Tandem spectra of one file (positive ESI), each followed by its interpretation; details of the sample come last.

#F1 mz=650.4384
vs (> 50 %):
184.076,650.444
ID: Ion formula C33H65NO9P+; adduct and structure open. Class: Glycerophospholipids. A better scan would help confirm this. Elutes at 2.6 min.

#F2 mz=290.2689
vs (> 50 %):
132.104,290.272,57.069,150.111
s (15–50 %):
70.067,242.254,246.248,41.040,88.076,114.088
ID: Fragments with one fitting formula: 88.076 C4H10NO+, 57.069 C4H9+, 41.040 C3H5+. Formula: undetermined. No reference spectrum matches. Elutes at 2.7 min.

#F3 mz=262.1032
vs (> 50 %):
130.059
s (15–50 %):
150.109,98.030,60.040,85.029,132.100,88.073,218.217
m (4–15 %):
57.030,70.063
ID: Ion formula C9H16N3O6+; adduct and structure open. A better scan would help confirm this. Elutes at 2.8 min.

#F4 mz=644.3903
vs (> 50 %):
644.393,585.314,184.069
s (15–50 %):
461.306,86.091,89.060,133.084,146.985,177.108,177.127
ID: Precursor loses C3H9N to 585.314. Ion formula C31H60NNaO9P+; adduct and structure open. Another ion of the same compound would help confirm this. Elutes at 2.7 min.

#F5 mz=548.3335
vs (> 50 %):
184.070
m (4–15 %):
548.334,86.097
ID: Fragments with one fitting formula: 86.097 C5H12N+. Candidate ion formulas, none certain: C29H46N3O7+, score 0.24. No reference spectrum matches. Elutes at 2.8 min.

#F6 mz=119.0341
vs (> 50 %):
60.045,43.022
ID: Ion formula C5H3N4+; adduct and structure open. A better scan would help confirm this. Some main peaks are unassigned, so the spectrum may be mixed. Elutes at 2.6 min.

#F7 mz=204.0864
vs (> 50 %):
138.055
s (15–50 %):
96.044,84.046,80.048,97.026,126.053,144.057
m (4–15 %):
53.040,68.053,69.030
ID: Fragments with one fitting formula: 84.046 C4H6NO+. Formula: undetermined. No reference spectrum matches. Elutes at 2.7 min.

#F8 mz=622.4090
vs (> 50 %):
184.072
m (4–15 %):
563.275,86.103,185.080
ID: C31H61NO9P+; most likely C31H61NO9P as [M]+. No structure assigned. Class: Glycerophospholipids. Elutes at 2.7 min.

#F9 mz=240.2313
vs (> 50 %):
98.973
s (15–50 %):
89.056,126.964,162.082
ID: Tentative composition C15H30NO+. A better scan would help confirm this. Some main peaks are unassigned, so the spectrum may be mixed. Elutes at 2.7 min.

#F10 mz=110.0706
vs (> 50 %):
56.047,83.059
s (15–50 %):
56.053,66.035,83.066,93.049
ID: Precursor loses HCN to 83.059. Peaks explained: 83.059 C4H7N2+, 66.035 C4H4N+. C5H8N3+; most likely C5H7N3 as [M+H]+. No structure assigned. Some main peaks are unassigned, so the spectrum may be mixed. Elutes at 2.6 min.

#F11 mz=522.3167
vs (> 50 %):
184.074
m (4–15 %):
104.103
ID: Candidate ion formulas, none certain: C25H49NO8P+, score 0.14. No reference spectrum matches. Elutes at 2.8 min.

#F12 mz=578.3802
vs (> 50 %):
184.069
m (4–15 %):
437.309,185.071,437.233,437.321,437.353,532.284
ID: Ion formula C29H57NO8P+; adduct and structure open. Some main peaks are unassigned, so the spectrum may be mixed. Elutes at 2.7 min.

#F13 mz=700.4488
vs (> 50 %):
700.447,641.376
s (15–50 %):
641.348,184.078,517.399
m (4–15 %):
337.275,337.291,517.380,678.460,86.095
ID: Precursor loses C3H9N to 641.376. C35H68NNaO9P+; most likely C35H68NO9P as [M+Na]+. No structure assigned. Class: Glycerophospholipids. Another ion of the same compound would help confirm this. Elutes at 2.6 min.

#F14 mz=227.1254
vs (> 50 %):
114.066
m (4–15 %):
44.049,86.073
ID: Main product ions: 114.066 C4H8N3O+, 44.049 C2H6N+. Ion formula C8H15N6O2+; adduct and structure open. Elutes at 2.7 min.

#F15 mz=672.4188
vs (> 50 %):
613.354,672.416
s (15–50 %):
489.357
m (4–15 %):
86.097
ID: Ion formula C33H64NNaO9P+; adduct and structure open. Another ion of the same compound would help confirm this. Elutes at 2.7 min.

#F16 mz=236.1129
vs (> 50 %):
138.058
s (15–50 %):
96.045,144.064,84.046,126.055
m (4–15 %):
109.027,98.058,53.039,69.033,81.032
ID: Main product ions: 144.064 C6H10NO3+, 126.055 C6H8NO2+, 109.027 C6H5O2+, 96.045 C5H6NO+, 84.046 C4H6NO+, 53.039 C4H5+. C9H18NO6+; most likely C9H17NO6 as [M+H]+. No structure assigned. Some main peaks are unassigned, so the spectrum may be mixed. Elutes at 2.8 min.

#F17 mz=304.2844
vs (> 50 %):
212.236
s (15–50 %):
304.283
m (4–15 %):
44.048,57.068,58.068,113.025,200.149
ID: Candidate ion formulas, none certain: C17H38NO3+, score 0.28. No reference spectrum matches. Elutes at 2.6 min.

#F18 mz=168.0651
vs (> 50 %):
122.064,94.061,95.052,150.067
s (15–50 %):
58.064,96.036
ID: Tentative composition C8H10NO3+. Some main peaks are unassigned, so the spectrum may be mixed. Elutes at 2.7 min.

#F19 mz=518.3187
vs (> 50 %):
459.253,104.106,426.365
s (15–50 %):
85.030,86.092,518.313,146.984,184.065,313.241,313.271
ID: Tentative composition C24H50NNaO7P+. A better scan would help confirm this. Elutes at 2.6 min.

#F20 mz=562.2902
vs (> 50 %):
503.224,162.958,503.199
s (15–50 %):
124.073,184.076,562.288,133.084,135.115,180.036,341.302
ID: Tentative composition C25H50KNO8P+. Another ion of the same compound would help confirm this. Elutes at 2.8 min.

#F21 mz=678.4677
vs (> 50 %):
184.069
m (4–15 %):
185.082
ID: Ion formula C35H69NO9P+; adduct and structure open. A better scan would help confirm this. Some main peaks are unassigned, so the spectrum may be mixed. Elutes at 2.6 min.

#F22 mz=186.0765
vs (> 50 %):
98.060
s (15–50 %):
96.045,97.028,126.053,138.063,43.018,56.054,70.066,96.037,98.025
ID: Assigned ions: 98.060 C5H8NO+, 97.028 C5H5O2+, 96.045 C5H6NO+, 43.018 C2H3O+. Tentative composition C8H12NO4+. Elutes at 2.8 min.

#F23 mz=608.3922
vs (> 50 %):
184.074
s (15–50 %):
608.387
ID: Tentatively the lipid PC 22:1;O (C30H59NO9P, [M]+). Elutes at 2.8 min.

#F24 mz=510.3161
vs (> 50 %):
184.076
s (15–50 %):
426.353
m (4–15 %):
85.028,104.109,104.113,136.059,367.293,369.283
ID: Assigned ions: 184.076 C12H10NO+, 85.028 C4H5O2+. Tentative composition C24H49NO8P+. Class: Glycerophospholipids. Elutes at 2.8 min.

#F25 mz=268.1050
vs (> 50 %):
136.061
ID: [M+H]+ of C10H13N5O4, probably Adenosine, Nc1ncnc2c1ncn2C1OC(CO)C(O)C1O. A better scan would help confirm this. Elutes at 2.8 min.
Chance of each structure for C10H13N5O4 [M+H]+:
- Adenosine, Nc1ncnc2c1ncn2C1OC(CO)C(O)C1O: 0.73
- other: 0.27

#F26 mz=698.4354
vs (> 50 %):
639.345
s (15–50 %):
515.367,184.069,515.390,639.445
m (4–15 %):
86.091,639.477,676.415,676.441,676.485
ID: Tentative composition C35H66NNaO9P+. A better scan would help confirm this. Elutes at 2.6 min.

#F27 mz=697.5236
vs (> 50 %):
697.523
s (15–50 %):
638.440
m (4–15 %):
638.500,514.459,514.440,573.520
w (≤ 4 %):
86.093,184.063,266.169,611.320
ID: Ion formula C37H75N2NaO6P+; adduct and structure open. A better scan would help confirm this. Elutes at 2.7 min.

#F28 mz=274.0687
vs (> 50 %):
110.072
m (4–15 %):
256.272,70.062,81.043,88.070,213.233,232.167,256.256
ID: C9H17KNO6+; most likely C9H17NO6 as [M+K]+. No structure assigned. Class: Organooxygen compounds. Another ion of the same compound would help confirm this. The spectrum may be mixed. Elutes at 2.7 min.

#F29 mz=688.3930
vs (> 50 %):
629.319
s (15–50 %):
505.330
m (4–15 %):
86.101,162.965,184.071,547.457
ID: Precursor loses C3H9N to 629.319. Tentative composition C33H64KNO9P+. Class: Glycerophospholipids. Another ion of the same compound would help confirm this. Elutes at 2.6 min.

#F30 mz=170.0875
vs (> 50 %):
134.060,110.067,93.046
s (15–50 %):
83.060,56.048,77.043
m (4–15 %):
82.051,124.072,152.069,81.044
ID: Precursor loses C2H4O2 to 110.067. Formula: undetermined. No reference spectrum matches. Elutes at 2.6 min.

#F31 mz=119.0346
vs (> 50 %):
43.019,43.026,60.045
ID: Ion formula C5H3N4+; adduct and structure open. A better scan would help confirm this. Some main peaks are unassigned, so the spectrum may be mixed. Elutes at 2.7 min.

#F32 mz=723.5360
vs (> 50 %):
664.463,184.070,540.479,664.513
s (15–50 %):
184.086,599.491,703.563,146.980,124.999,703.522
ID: Precursor loses C3H9N to 664.463. Tentatively the lipid SM 34:2;O2 (C39H77N2O6P, [M+Na]+). Another ion of the same compound would help confirm this. Elutes at 2.6 min.

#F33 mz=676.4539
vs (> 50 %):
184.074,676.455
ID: Tentative composition C35H67NO9P+. Elutes at 2.6 min.

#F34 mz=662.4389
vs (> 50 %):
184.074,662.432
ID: C34H65NO9P+; most likely C34H64NO9P as [M+H]+. No structure assigned. Elutes at 2.6 min.

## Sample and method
Species: Homo sapiens
Instrument: ABI Sciex 6600 TripleTOF
Genotype: wild type
Strain: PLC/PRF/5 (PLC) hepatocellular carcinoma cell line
Material: Cultured cells
Run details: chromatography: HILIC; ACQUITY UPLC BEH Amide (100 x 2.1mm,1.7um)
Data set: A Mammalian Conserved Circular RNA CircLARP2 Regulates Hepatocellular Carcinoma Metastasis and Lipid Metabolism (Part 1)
